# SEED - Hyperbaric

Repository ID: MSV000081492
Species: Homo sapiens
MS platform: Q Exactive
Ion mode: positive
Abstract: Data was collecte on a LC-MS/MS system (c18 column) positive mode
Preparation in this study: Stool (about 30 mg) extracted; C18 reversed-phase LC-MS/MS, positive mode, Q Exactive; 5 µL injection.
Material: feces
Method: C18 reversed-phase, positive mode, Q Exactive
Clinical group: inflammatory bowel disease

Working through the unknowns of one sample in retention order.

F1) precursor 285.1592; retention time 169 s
70.065(0.116) = C4H8N+
72.081(0.138) = C4H10N+
84.045(0.033)
84.081(0.077) = C5H10N+
86.097(0.199) = C5H12N+
110.071(0.039)
116.071(0.015)
120.081(1.000) = C8H10N+
121.065(0.372) = C8H9O+
129.102(0.078) = C6H13N2O+
138.091(0.220) = C8H12NO+
143.117(0.013)
185.165(0.024)
285.159(0.120) = C17H21N2O2+ precursor
Annotation?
[M+H]+ of C17H20N2O2; best candidate, uncertain: 2-amino-N-[2-(4-hydroxyphenyl)ethyl]-3-phenylpropanamide, NC(Cc1ccccc1)C(=O)NCCc1ccc(O)cc1. Likely class: Carboxylic acids and derivatives.
Ranked candidates for C17H20N2O2 [M+H]+: 2-amino-N-[2-(4-hydroxyphenyl)ethyl]-3-phenylpropanamide, NC(Cc1ccccc1)C(=O)NCCc1ccc(O)cc1: 0.59; none of these: 0.41

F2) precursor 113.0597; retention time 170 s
60.958(0.015)
68.050(0.014)
69.034(0.706) = C4H5O+
70.029(0.007)
70.037(0.016)
70.065(0.027)
72.937(0.171)
81.014(0.018)
89.002(0.043)
90.020(0.013)
90.948(0.075)
96.081(0.040)
98.007(0.024)
99.006(0.007)
108.958(0.017)
113.060(1.000) = C6H9O2+ precursor
Annotation?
[M+H-H2O]+ of C6H10O3; best candidate, uncertain: (Hydroxyethyl)methacrylate, C=C(C)C(=O)OCCO.
Ranked candidates for C6H10O3 [M+H-H2O]+: (Hydroxyethyl)methacrylate, C=C(C)C(=O)OCCO: 0.58; none of these: 0.42

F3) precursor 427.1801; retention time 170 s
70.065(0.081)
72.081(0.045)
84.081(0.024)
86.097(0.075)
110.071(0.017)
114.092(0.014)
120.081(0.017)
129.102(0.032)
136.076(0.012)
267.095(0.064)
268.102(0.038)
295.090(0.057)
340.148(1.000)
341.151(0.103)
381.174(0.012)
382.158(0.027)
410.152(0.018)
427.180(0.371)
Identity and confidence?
Tentative formulas, best first: C22H27N4O3S+, score 0.81. Top candidate: [M+H]+ of C22H26N4O3S. Assuming C22H27N4O3S+: fragment formulas: 340.148 C19H22N3OS+, 295.090 C17H15N2OS+, 267.095 C16H15N2S+, 86.097 C5H12N+, 72.081 C4H10N+, 70.065 C4H8N+.

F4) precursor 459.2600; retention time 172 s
70.065(1.000) = C4H8N+
72.081(0.488) = C4H10N+
74.060(0.099) = C3H8NO+
84.044(0.123) = C4H6NO+
84.081(0.338) = C5H10N+
86.097(0.883) = C5H12N+
87.100(0.065)
102.055(0.054) = C4H8NO2+
110.072(0.143) = C5H8N3+
120.081(0.149) = C8H10N+
129.102(0.334) = C6H13N2O+
132.102(0.059) = C6H14NO2+
136.076(0.068) = C8H10NO+
155.118(0.080) = C8H15N2O+
185.165(0.105) = C10H21N2O+
198.087(0.065) = C8H12N3O3+
201.123(0.130) = C9H17N2O3+
229.155(0.427) = C11H21N2O3+
Identity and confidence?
Best ion formula, uncertain: C24H35N4O5+. The call may need more than this one scan.
Ranked candidates for C24H34N4O5 [M+H]+: CC(C)C(N)C(=O)N1CCCC1C(=O)N1CCCC1C(=O)NC(Cc1ccccc1)C(=O)O (in silico): 0.14; none of these: 0.86

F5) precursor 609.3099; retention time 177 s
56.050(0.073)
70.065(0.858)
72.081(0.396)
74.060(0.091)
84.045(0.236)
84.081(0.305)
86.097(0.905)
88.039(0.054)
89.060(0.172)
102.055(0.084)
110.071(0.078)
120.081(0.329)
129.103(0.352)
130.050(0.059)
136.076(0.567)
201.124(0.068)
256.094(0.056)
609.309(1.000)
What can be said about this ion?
Small ions: 136.076 C8H10NO+, 130.050 C5H8NO3+, 129.103 C6H13N2O+, 120.081 C8H10N+, 110.071 C5H8N3+, 102.055 C4H8NO2+, 89.060 C4H9O2+, 88.039 C3H6NO2+, 86.097 C5H12N+, 84.081 C5H10N+, 84.045 C4H6NO+, 74.060 C3H8NO+, 72.081 C4H10N+, 70.065 C4H8N+, 56.050 C3H6N+. Often a marker: 136.076 (tyrosine immonium), 120.081 (phenylalanine immonium), 89.060 (polyethylene glycol unit); isomers are possible.

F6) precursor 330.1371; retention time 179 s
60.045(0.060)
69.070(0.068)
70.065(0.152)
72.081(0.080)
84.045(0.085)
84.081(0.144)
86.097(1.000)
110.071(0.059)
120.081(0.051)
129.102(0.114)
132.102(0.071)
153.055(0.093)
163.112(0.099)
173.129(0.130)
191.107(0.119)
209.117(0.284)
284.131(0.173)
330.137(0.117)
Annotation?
Neutral losses: CH2O2 to 284.131. Small ions: 163.112 C11H15O+, 153.055 C8H9O3+, 132.102 C6H14NO2+, 129.102 C6H13N2O+, 120.081 C8H10N+, 110.071 C5H8N3+, 86.097 C5H12N+, 84.081 C5H10N+, 84.045 C4H6NO+, 72.081 C4H10N+, 70.065 C4H8N+, 69.070 C5H9+, 60.045 C2H6NO+. Often a marker: 86.097 (leucine or isoleucine immonium), 70.065 (proline immonium); isomers are possible.

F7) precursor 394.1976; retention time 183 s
70.065(0.026)
72.081(0.027)
84.081(0.014)
86.097(0.374) = C5H12N+
88.039(0.032)
98.024(0.011)
120.081(0.223) = C8H10N+
121.084(0.011)
138.091(0.034)
141.102(0.082) = C7H13N2O+
155.118(0.011)
156.102(0.057) = C8H14NO2+
166.086(0.182) = C9H12NO2+
183.113(0.088) = C9H15N2O2+
184.097(0.035)
201.123(1.000) = C9H17N2O3+
202.127(0.044)
229.118(0.122) = C10H17N2O4+
What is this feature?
[M+H]+ of C19H27N3O6; a weak lead is Asp-Ile-Phe, CCC(C)C(NC(=O)C(N)CC(=O)O)C(=O)NC(Cc1ccccc1)C(=O)O or something close to it.
Ranked candidates for C19H27N3O6 [M+H]+: Asp-Ile-Phe, CCC(C)C(NC(=O)C(N)CC(=O)O)C(=O)NC(Cc1ccccc1)C(=O)O: 0.52; Asp-Leu-Phe, CC(C)CC(NC(=O)C(N)CC(=O)O)C(=O)NC(Cc1ccccc1)C(=O)O: 0.07; none of these: 0.41

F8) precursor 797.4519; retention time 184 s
70.065(0.573) = C4H8N+
72.081(0.666) = C4H10N+
86.097(0.349) = C5H12N+
130.050(0.080) = C5H8NO3+
147.077(0.284) = C5H11N2O3+
167.082(0.097) = C8H11N2O2+
184.108(0.111) = C8H14N3O2+
186.124(0.063) = C8H16N3O2+
200.139(0.074) = C9H18N3O2+
212.103(1.000) = C9H14N3O3+
214.119(0.303) = C9H16N3O3+
260.160(0.176) = C11H22N3O4+
280.166(0.073) = C14H22N3O3+
297.191(0.057)
299.207(0.051) = C14H27N4O3+
325.187(0.245) = C15H25N4O4+
471.256(0.505)
472.257(0.069)
Which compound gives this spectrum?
C35H61N10O11+; most likely C35H60N10O11 as [M+H]+. No structure assigned.

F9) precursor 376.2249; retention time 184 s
70.065(1.000) = C4H8N+
72.081(0.345) = C4H10N+
84.045(0.070) = C4H6NO+
84.081(0.073) = C5H10N+
86.097(0.537) = C5H12N+
89.060(0.123)
104.053(0.152)
110.071(0.113) = C5H8N3+
120.081(0.536) = C8H10N+
143.118(0.176) = C7H15N2O+
159.092(0.139) = C10H11N2+
169.134(0.335) = C9H17N2O+
172.116(0.071)
188.071(0.137) = C11H10NO2+
217.136(0.424)
229.155(0.120) = C11H21N2O3+
245.130(0.158)
263.140(0.203) = C14H19N2O3+
Annotation?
C20H30N3O4+; most likely C20H29N3O4 as [M+H]+. No structure assigned.

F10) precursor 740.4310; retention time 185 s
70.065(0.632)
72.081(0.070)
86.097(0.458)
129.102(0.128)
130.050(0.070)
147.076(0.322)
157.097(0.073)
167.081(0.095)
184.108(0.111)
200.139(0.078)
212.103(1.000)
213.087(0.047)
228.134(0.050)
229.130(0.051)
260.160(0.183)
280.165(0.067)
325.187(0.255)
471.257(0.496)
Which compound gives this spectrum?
Small ions: 167.081 C8H11N2O2+, 157.097 C7H13N2O2+, 147.076 C5H11N2O3+, 130.050 C5H8NO3+, 129.102 C6H13N2O+, 86.097 C5H12N+, 72.081 C4H10N+, 70.065 C4H8N+. Often a marker: 86.097 (leucine or isoleucine immonium), 70.065 (proline immonium); isomers are possible.

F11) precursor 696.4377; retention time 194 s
59.059(0.038)
70.065(0.554)
72.081(0.098)
75.059(0.037)
84.044(0.065)
84.081(0.199)
86.096(0.288)
87.044(0.072) = C4H7O2+
89.060(1.000) = C4H9O2+
110.071(0.051)
120.081(0.097)
126.055(0.046)
129.102(0.190)
133.086(0.626) = C6H13O3+
177.112(0.081) = C8H17O4+
221.137(0.058)
367.844(0.056)
526.698(0.049)
What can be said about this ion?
Best ion formula, uncertain: C30H66NO16+.

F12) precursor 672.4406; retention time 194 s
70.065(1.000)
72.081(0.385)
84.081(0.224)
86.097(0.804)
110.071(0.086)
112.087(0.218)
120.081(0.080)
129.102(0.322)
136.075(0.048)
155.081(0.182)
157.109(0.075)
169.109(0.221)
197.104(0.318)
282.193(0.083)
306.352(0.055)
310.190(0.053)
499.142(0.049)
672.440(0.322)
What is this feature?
Small ions: 169.109 C7H13N4O+, 157.109 C6H13N4O+, 155.081 C7H11N2O2+, 129.102 C6H13N2O+, 120.081 C8H10N+, 112.087 C5H10N3+, 110.071 C5H8N3+, 86.097 C5H12N+, 84.081 C5H10N+, 72.081 C4H10N+, 70.065 C4H8N+. Often a marker: 86.097 (leucine or isoleucine immonium), 84.081 (lysine or pipecolate immonium), 70.065 (proline immonium); isomers are possible.

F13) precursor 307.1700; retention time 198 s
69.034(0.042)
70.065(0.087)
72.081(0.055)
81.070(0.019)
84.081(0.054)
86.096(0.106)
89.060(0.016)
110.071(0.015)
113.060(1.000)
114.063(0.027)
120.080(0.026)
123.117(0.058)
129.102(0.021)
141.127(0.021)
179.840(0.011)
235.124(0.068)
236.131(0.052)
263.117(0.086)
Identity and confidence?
Small ions: 123.117 C9H15+, 113.060 C6H9O2+, 86.096 C5H12N+, 84.081 C5H10N+, 72.081 C4H10N+, 70.065 C4H8N+.

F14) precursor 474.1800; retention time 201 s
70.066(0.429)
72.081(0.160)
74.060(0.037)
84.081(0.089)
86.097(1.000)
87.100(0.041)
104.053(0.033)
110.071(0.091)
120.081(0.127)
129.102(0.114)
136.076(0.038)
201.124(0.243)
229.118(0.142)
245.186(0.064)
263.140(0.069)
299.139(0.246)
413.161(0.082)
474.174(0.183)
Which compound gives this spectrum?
Small ions: 129.102 C6H13N2O+, 120.081 C8H10N+, 110.071 C5H8N3+, 86.097 C5H12N+, 84.081 C5H10N+, 72.081 C4H10N+, 70.066 C4H8N+. Often a marker: 86.097 (leucine or isoleucine immonium), 70.066 (proline immonium); isomers are possible. Tentative formulas, best first: C22H28N5O5S+, score 0.15.

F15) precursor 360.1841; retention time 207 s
70.066(0.303) = C4H8N+
81.070(0.581) = C6H9+
85.029(0.584) = C4H5O2+
88.039(0.731) = C3H6NO2+
93.070(0.805) = C7H9+
95.086(0.339) = C7H11+
107.086(0.469) = C8H11+
111.081(0.381) = C7H11O+
119.086(0.792) = C9H11+
121.101(0.338) = C9H13+
133.101(0.356) = C10H13+
135.116(0.323) = C10H15+
159.117(0.562) = C12H15+
161.133(1.000) = C12H17+
185.132(0.622) = C14H17+
203.144(0.788) = C14H19O+
221.154(0.727) = C14H21O2+
360.185(0.332) = C17H30NO5S+ precursor
What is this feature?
C17H30NO5S+; most likely C17H29NO5S as [M+H]+. No structure assigned.

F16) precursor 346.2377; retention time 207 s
70.066(0.126) = C4H8N+
84.081(0.072) = C5H10N+
85.029(0.224) = C4H5O2+
86.060(0.756) = C4H8NO+
86.097(0.280) = C5H12N+
95.085(0.062) = C7H11+
110.071(0.061)
120.081(0.080) = C8H10N+
132.102(0.062) = C6H14NO2+
255.113(0.386)
293.191(0.092) = C21H25O+
297.123(0.235)
299.201(0.064) = C20H27O2+
305.163(0.092)
310.217(0.085) = C21H28NO+
311.198(0.089)
328.228(0.229) = C21H30NO2+
346.237(1.000) = C21H32NO3+ precursor
What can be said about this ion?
C21H32NO3+; most likely C21H31NO3 as [M+H]+. No structure assigned.
Ranked candidates for C21H31NO3 [M+H]+: CN1C(=O)CCC2(C)C3CCC4(C)C(=CC(=O)O)CCC4C3CCC12: 0.09; COC(=O)C1=CCC2C3CCC4N(C)C(=O)CCC4(C)C3CCC12C: 0.04; none of these: 0.87

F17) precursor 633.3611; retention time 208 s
70.065(1.000) = C4H8N+
72.081(0.145) = C4H10N+
84.081(0.034)
86.097(0.187) = C5H12N+
89.060(0.036)
120.081(0.646) = C8H10N+
129.103(0.068) = C6H13N2O+
143.118(0.189) = C7H15N2O+
157.097(0.186) = C7H13N2O2+
171.112(0.122) = C8H15N2O2+
185.092(0.375) = C8H13N2O3+
217.135(0.079)
219.134(0.189)
245.128(0.037)
298.175(0.032)
316.187(0.992) = C14H26N3O5+
317.189(0.032)
463.255(0.135) = C23H35N4O6+
Identity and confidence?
C31H49N6O8+; most likely C31H48N6O8 as [M+H]+. No structure assigned. Likely class: Polypeptides.
Ranked candidates for C31H48N6O8 [M+H]+: CCC(C)C(NC(=O)C(CO)NC(=O)C1CCCN1C(=O)C(Cc1ccccc1)NC(=O)C(NC(=O)C(C)N)C(C)C)C(=O)O: 0.10; CC(C)CC(NC(=O)C(CO)NC(=O)C1CCCN1C(=O)C(Cc1ccccc1)NC(=O)C(NC(=O)C(C)N)C(C)C)C(=O)O (in silico): 0.04; none of these: 0.86

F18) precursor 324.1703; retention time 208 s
251.118(0.112) = C16H15N2O+
252.125(0.118) = C16H16N2O+•
253.129(0.009)
279.112(0.099) = C17H15N2O2+
280.116(0.009)
324.170(1.000) = C19H22N3O2+ precursor
What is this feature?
[M+H]+ of C19H21N3O2; a weak lead is COc1ccc(-c2nc3ccc(C)cn3c2CC(=O)N(C)C)cc1 or something close to it. Likely class: Azoles.
Ranked candidates for C19H21N3O2 [M+H]+: COc1ccc(-c2nc3ccc(C)cn3c2CC(=O)N(C)C)cc1: 0.13; Cc1ccc(-c2[nH]c3cc(=O)c(C)cn3c2CC(=O)N(C)C)cc1: 0.06; Cc1ccc(-c2nc3c(O)cc(C)cn3c2CC(=O)N(C)C)cc1: 0.05; none of these: 0.76

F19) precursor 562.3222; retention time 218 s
70.066(0.508)
72.081(0.167)
86.097(1.000)
89.060(0.123) = C4H9O2+
120.081(0.556)
129.102(0.123)
131.085(0.139) = C10H11+
141.018(0.821) = C6H5O4+
145.101(0.151) = C11H13+
159.029(0.282) = C6H7O5+
169.101(0.149) = C13H13+
171.117(0.247) = C13H15+
215.141(0.108)
255.210(0.574) = C19H27+
273.221(0.853) = C19H29O+
279.210(0.786) = C21H27+
297.222(0.896) = C21H29O+
315.233(0.543)
Which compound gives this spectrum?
Best ion formula, uncertain: C27H48NO11+.

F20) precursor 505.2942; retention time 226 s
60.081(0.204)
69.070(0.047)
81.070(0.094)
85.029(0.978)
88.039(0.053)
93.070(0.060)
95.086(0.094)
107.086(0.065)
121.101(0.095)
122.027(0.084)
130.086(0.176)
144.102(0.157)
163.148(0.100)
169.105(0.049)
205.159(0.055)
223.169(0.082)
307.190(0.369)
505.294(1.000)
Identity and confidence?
Small ions: 163.148 C12H19+, 144.102 C7H14NO2+, 130.086 C6H12NO2+, 121.101 C9H13+, 107.086 C8H11+, 95.086 C7H11+, 93.070 C7H9+, 88.039 C3H6NO2+, 85.029 C4H5O2+, 81.070 C6H9+, 60.081 C3H10N+. Often a marker: 85.029 (the acylcarnitine marker); isomers are possible. Tentative formulas, best first: C24H45N2O7S+, score 0.28.

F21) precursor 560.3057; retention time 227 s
85.029(0.188) = C4H5O2+
87.044(0.225) = C4H7O2+
89.060(0.994) = C4H9O2+
133.086(0.420) = C6H13O3+
141.018(0.262) = C6H5O4+
213.127(0.119) = C15H17O+
253.195(0.374) = C19H25+
271.205(0.191) = C19H27O+
277.195(0.164) = C21H25+
283.205(0.304) = C20H27O+
295.205(0.750) = C21H27O+
301.216(0.678) = C20H29O2+
313.216(1.000)
314.219(0.137)
319.227(0.165) = C20H31O3+
331.227(0.971) = C21H31O3+
332.230(0.118)
349.238(0.119) = C21H33O4+
Identity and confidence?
C27H46NO11+; most likely C27H42O11 as [M+NH4]+. No structure assigned. Likely class: Steroids and steroid derivatives.
Ranked candidates for C27H42O11 [M+NH4]+: CC12CCC(OC3OC(C(=O)O)C(O)C(O)C3O)CC1CCC1C2C(O)CC2(C)C1CCC2(O)C(=O)CO: 0.12; Cortolone-3-glucuronide, CC12CC(OC3OC(C(=O)O)C(O)C(O)C3O)CCC1CCC1C2C(=O)CC2(C)C1CCC2(O)C(O)CO: 0.09; none of these: 0.79

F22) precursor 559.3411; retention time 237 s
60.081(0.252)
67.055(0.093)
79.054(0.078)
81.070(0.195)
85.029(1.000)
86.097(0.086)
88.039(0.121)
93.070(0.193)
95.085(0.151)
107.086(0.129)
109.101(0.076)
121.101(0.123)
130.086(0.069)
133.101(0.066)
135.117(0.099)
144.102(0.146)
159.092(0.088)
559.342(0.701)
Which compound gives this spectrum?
Small ions: 159.092 C10H11N2+, 144.102 C7H14NO2+, 135.117 C10H15+, 133.101 C10H13+, 130.086 C6H12NO2+, 121.101 C9H13+, 109.101 C8H13+, 107.086 C8H11+, 95.085 C7H11+, 93.070 C7H9+, 88.039 C3H6NO2+, 86.097 C5H12N+, 85.029 C4H5O2+, 81.070 C6H9+, 79.054 C6H7+, 67.055 C5H7+, 60.081 C3H10N+. Often a marker: 85.029 (the acylcarnitine marker); isomers are possible. Tentative formulas, best first: C28H51N2O7S+, score 0.17.

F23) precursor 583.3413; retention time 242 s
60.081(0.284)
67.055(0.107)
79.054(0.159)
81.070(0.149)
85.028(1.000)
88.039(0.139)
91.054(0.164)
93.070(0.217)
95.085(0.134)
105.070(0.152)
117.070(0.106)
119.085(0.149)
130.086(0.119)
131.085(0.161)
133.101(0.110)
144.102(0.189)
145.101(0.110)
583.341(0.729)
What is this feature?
Small ions: 145.101 C11H13+, 144.102 C7H14NO2+, 133.101 C10H13+, 131.085 C10H11+, 130.086 C6H12NO2+, 119.085 C9H11+, 117.070 C9H9+, 105.070 C8H9+, 95.085 C7H11+, 93.070 C7H9+, 91.054 C7H7+, 88.039 C3H6NO2+, 85.028 C4H5O2+, 81.070 C6H9+, 79.054 C6H7+, 67.055 C5H7+, 60.081 C3H10N+. Often a marker: 91.054 (benzyl or tropylium), 85.028 (the acylcarnitine marker); isomers are possible. Tentative formulas, best first: C30H51N2O7S+, score 0.45.

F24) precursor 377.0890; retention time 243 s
57.070(0.048) = C4H9+
116.098(0.032)
192.990(0.036)
281.101(1.000) = C13H14N4NaO2+
340.192(0.049)
345.063(0.296) = C13H14N4NaO4S+
358.207(0.194)
359.219(0.366)
Identity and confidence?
C14H18N4NaO5S+; most likely C14H18N4O5S as [M+Na]+. No structure assigned. Another ion of the same compound would help confirm this.

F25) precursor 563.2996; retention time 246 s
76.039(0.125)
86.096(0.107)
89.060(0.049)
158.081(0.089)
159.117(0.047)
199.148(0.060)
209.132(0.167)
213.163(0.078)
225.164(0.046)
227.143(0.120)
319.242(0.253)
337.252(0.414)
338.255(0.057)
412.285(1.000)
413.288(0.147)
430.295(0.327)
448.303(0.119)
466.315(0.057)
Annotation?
Composition C26H47N2O9S+; not identified further.
